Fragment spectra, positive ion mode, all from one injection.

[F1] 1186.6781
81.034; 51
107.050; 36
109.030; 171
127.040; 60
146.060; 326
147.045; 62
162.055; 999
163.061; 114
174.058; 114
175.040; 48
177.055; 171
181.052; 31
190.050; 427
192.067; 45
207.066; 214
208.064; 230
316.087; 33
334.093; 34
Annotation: By mass alone: 127.040 C6H7O3+, 81.034 C5H5O+. No formula scored well. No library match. RT 3.0 min.

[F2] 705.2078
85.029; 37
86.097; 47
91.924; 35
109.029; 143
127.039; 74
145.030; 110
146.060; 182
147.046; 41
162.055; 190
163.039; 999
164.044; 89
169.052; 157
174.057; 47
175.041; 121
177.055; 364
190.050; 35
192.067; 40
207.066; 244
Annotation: By mass alone: 127.039 C6H7O3+, 109.029 C6H5O2+. No formula scored well. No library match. RT 3.6 min.

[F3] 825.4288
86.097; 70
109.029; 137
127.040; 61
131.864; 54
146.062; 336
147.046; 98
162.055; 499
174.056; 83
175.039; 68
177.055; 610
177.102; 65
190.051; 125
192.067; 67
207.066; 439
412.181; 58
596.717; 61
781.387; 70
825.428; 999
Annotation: By mass alone: 109.029 C6H5O2+, 86.097 C5H12N+. No formula scored well. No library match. RT 3.6 min.

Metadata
Source: Zea mays with Bacillus subtilis
Instrument: Q-Exactive
Preparation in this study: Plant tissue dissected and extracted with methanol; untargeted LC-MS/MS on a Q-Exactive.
Sample: extract: methanol; treatment: Bacillus subtilis inoculation; material: corn plant tissue
Project: Corn-Bacillus Interaction V
